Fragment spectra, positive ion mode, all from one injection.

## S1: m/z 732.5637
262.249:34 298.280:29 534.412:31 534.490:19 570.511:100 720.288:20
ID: Composition C40H78NO10+; not identified further. A better scan would help confirm this. RT = 8.2 min

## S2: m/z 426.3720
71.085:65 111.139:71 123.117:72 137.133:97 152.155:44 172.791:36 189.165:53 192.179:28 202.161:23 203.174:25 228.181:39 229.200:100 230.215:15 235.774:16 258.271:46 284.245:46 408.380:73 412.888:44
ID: Small ions: 123.117 C9H15+, 71.085 C5H11+. No confident formula. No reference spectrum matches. RT = 7.3 min

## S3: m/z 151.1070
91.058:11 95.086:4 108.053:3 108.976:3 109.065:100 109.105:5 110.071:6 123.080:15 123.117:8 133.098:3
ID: No confident formula. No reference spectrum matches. RT = 3.8 min

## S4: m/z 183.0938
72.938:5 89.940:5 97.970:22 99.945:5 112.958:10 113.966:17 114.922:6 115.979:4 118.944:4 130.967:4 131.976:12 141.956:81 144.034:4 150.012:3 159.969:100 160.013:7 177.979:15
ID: Likely inorganic or metal-containing ion. Confidence 0.80. RT = 1.3 min

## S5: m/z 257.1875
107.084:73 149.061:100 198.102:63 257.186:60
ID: Composition C16H26NaO+; not identified further. Another ion of the same compound would help confirm this. RT = 7.0 min

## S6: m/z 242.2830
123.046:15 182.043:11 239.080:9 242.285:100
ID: Ion formula probably C16H36N+. RT = 5.8 min

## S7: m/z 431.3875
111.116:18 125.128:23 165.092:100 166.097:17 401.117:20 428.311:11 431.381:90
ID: Small ions: 165.092 C10H13O2+, 111.116 C8H15+. Formula candidates: C29H51O2+, score 0.43. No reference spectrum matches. RT = 8.9 min

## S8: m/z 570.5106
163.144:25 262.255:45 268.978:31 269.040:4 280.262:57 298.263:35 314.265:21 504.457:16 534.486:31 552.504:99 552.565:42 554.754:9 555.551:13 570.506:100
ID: Composition C34H68NO5+; not identified further. A better scan would help confirm this. RT = 8.8 min

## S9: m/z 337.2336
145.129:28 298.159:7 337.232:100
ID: Ion formula probably C18H34NaO4+. Another ion of the same compound would help confirm this. RT = 4.9 min

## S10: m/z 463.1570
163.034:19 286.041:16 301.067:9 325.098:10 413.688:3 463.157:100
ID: Formula candidates: C18H27N2O12+, score 0.11. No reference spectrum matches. RT = 3.0 min

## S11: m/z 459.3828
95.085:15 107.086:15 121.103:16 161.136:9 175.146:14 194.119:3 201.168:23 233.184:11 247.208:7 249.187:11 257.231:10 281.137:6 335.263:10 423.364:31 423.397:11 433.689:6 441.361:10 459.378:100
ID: Small ions: 107.086 C8H11+, 95.085 C7H11+. No confident formula. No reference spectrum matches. RT = 8.2 min

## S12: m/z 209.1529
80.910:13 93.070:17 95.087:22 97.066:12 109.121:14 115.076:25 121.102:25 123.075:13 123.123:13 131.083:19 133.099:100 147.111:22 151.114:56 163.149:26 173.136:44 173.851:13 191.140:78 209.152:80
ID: Composition C13H21O2+; not identified further. A better scan would help confirm this. Some main peaks are unassigned, so the spectrum may be mixed. RT = 2.7 min

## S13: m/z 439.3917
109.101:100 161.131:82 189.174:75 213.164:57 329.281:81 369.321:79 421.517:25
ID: Small ions: 161.131 C12H17+, 109.101 C8H13+. No confident formula. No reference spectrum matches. RT = 8.2 min

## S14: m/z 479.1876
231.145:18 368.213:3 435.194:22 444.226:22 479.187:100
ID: Composition C22H32NaO10+; not identified further. A better scan would help confirm this. RT = 3.3 min

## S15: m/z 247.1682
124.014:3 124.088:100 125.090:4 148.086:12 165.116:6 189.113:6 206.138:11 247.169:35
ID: The ion at 124.088 would be the monomer if this is a proton-bound dimer. Formula candidates: C16H23O2+, score 0.37. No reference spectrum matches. RT = 8.2 min

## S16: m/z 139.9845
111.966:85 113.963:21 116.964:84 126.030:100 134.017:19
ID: Likely inorganic or metal-containing ion. Confidence 0.65. RT = 1.2 min

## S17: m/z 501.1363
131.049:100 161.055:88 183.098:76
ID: Ion formula probably C23H26NaO11+. Confidence 0.81. RT = 2.8 min.
Possible structures for C23H26O11 [M+Na]+ (probability): CC(=O)OC1OC(COC(=O)C=Cc2ccccc2)C(OC(C)=O)C(OC(C)=O)C1OC(C)=O (27%) | CC(=O)OCC1OC(OC(=O)C=Cc2ccccc2)C(OC(C)=O)C(OC(C)=O)C1OC(C)=O (6%) | none of these (67%)
Peak assignments: 183.098 = C8H16NaO3+ | 131.049 = C9H7O+

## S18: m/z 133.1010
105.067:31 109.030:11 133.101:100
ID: Composition C10H13+; not identified further. May be an in-source fragment. RT = 2.7 min

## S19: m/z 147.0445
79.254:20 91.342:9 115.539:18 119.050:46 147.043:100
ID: Ion formula probably C9H7O2+. A better scan would help confirm this. RT = 4.4 min

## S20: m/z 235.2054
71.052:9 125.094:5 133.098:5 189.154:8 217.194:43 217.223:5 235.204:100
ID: Ion formula probably C16H27O+. Confidence 0.85. RT = 7.0 min.
Possible structures for C16H26O [M+H]+ (probability): 4-(1-adamantyl)cyclohexan-1-ol, OC1CCC(C23CC4CC(CC(C4)C2)C3)CC1 (11%) | tetracyclo[10.2.2.01,10.04,9]hexadecan-14-ol, OC1CC2CCC13CCC1CCCCC1C3C2 (9%) | CC(C)C1(O)CC2(CC3CC4CC3CC2C4)C1 (4%) | none of these (76%)
Peak assignments: 235.204 = C16H27O+ (precursor) | 217.194 = C16H25+ loss of H2O

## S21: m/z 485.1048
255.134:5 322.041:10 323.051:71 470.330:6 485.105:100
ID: Tentatively Tectoridin, COc1c(OC2OC(CO)C(O)C(O)C2O)cc2occ(-c3ccc(O)cc3)c(=O)c2c1O or a related isomer (C22H22O11, [M+Na]+). Confidence 0.52. RT = 2.9 min.
Possible structures for C22H22O11 [M+Na]+ (probability): Tectoridin, COc1c(OC2OC(CO)C(O)C(O)C2O)cc2occ(-c3ccc(O)cc3)c(=O)c2c1O (34%) | Homoplantaginin, COc1c(OC2OC(CO)C(O)C(O)C2O)cc2oc(-c3ccc(O)cc3)cc(=O)c2c1O (9%) | COc1cc(OC2OC(CO)C(O)C(O)C2O)c2c(=O)c(O)c(-c3ccc(O)cc3)oc2c1 (5%) | COc1cc(O)c2c(=O)c(-c3ccc(O)cc3OC3OC(CO)C(O)C(O)C3O)coc2c1 (3%) | none of these (49%)
Peak assignments: 485.105 = C22H22NaO11+ (precursor) | 323.051 = C16H12NaO6+

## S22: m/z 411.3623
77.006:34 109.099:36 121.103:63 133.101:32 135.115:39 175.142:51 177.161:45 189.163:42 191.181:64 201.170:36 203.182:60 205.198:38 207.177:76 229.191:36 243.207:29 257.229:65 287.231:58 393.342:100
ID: Small ions: 133.101 C10H13+. No confident formula. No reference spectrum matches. RT = 7.5 min

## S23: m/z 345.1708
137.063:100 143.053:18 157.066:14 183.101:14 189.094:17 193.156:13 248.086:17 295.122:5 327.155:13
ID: Ion formula probably C20H25O5+. Some main peaks are unassigned, so the spectrum may be mixed. RT = 2.6 min

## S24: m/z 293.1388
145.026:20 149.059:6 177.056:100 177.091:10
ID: Ion formula probably C16H21O5+. RT = 4.5 min

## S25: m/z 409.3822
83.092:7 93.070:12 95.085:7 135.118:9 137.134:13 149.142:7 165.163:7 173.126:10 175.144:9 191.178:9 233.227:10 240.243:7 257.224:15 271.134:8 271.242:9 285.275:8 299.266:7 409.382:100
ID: Small ions: 165.163 C12H21+, 95.085 C7H11+, 93.070 C7H9+. No confident formula. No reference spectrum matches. RT = 9.1 min

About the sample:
Organism or sample type: Rosmarinus officinalis
Instrument: Maxis II qTOF
Setting: plant zone 5
Method: Maxis II qTOF
Material: leaf
Project: Rosmarinus officinalis - Rosemary plant - 3D molecular cartography
